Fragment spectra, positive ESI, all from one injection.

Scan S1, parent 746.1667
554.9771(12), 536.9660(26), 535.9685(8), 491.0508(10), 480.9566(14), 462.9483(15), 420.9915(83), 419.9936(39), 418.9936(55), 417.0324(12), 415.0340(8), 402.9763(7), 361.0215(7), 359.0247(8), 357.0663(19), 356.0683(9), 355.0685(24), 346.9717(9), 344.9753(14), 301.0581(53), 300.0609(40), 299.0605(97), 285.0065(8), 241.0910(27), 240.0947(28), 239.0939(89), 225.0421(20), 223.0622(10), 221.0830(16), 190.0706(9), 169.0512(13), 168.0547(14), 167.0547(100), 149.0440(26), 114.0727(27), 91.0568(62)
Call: Low-mass fragments fit 168.0547 C10H6N3+, 149.0440 C5H9O5+. Elutes at 12.0 min.

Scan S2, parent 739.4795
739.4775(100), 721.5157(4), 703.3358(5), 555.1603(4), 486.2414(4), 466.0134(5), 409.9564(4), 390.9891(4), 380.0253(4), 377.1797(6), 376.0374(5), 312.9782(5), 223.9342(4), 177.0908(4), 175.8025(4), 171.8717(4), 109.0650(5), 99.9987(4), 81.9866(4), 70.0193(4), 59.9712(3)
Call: Ion formula probably C35H72NaO14+. This ion alone may not settle the call. Elutes at 9.0 min.

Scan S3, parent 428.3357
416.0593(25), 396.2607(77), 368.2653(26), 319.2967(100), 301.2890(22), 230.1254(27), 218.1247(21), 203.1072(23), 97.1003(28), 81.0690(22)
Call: Ion formula probably C24H46NO5+. This scan alone may not settle the call. Elutes at 10.3 min.

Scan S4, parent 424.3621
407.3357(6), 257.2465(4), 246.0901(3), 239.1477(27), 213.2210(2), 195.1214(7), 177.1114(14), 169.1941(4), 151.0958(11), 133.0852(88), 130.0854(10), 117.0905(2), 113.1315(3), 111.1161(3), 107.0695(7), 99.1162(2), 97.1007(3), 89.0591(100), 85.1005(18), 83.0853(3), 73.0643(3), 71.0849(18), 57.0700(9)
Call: [M+NH4]+ of C22H46O6; a weak lead is Laureth-5, CCCCCCCCCCCCOCCOCCOCCOCCOCCO or something close to it. Elutes at 11.1 min.
Chance of each structure for C22H46O6 [M+NH4]+: Laureth-5, CCCCCCCCCCCCOCCOCCOCCOCCOCCO (0.58); none of these (0.42)
Peak assignments: m/z 57.0700 C4H9+; m/z 71.0849 C5H11+; m/z 85.1005 C6H13+; m/z 107.0695 C4H11O3+; m/z 151.0958 C6H15O4+; m/z 195.1214 C8H19O5+; m/z 239.1477 C10H23O6+; m/z 407.3357 C22H47O6+ loss of NH3

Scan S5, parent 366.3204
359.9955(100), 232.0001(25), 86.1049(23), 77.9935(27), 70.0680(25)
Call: The ion is C19H44NO5+. This scan alone may not settle the call. Elutes at 9.9 min.

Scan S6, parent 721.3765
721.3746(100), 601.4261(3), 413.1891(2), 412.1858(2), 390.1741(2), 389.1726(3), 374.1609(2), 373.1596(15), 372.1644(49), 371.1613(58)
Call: Candidate ion formulas, none certain: C37H54N4NaO9+, score 0.10. Elutes at 11.5 min.

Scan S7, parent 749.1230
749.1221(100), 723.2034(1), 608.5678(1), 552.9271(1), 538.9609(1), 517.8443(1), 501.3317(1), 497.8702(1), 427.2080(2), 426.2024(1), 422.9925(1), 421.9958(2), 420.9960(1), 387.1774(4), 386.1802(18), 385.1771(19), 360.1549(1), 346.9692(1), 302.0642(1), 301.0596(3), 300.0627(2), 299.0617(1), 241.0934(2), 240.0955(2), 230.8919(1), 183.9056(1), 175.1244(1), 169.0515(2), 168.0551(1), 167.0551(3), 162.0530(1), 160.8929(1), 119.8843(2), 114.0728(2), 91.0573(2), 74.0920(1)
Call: Low-mass fragments fit 168.0551 C10H6N3+, 167.0551 C6H7N4O2+. Elutes at 12.0 min.

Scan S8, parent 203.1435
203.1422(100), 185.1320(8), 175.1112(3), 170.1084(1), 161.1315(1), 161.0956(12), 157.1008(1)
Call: Mass differences fit H2O to 185.1320, C2H4 to 175.1112, C3H6 to 161.0956. Low-mass fragments fit 161.1315 C12H17+, 157.1008 C12H13+. Elutes at 9.6 min.

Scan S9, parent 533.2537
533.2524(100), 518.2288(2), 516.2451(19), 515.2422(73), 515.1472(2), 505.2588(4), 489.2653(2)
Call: Ion formula probably C33H33N4O3+. Elutes at 11.0 min.
Peak assignments: m/z 505.2588 C32H33N4O2+ loss of CO; m/z 515.2422 C33H31N4O2+ loss of H2O; m/z 533.2524 C33H33N4O3+ precursor

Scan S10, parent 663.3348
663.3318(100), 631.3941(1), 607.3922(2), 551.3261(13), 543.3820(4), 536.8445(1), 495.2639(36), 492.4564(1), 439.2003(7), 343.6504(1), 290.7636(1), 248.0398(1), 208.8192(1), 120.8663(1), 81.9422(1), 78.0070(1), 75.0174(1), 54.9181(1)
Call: Candidate ion formulas, none certain: C39H53O5P2+, score 0.09. Elutes at 11.2 min.

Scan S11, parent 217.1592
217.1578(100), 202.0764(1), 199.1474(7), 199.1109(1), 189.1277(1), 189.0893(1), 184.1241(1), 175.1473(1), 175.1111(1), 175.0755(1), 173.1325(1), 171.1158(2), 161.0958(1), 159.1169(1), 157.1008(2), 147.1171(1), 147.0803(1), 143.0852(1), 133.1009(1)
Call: Mass differences fit H2O to 199.1474, C2H2O to 175.1473, C3H6 to 175.1111, C4H8 to 161.0958. Low-mass fragments fit 171.1158 C13H15+, 157.1008 C12H13+, 143.0852 C11H11+, 133.1009 C10H13+. Elutes at 9.8 min.

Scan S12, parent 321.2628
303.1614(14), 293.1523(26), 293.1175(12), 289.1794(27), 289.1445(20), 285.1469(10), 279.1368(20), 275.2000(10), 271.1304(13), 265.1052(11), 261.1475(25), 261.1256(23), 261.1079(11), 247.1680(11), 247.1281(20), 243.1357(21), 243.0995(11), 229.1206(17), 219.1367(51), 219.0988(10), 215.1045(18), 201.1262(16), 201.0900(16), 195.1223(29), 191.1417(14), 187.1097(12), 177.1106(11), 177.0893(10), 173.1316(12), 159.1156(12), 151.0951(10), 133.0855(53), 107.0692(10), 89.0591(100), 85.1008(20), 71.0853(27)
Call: The ion is C17H37O5+. This scan alone may not settle the call. Elutes at 9.1 min.

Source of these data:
Source given for the study: environmental samples
MS platform: Q Exactive
Sample: material: deep seawater dissolved organic matter; setting: California Current Ecosystem, deep water (>500 m)
Data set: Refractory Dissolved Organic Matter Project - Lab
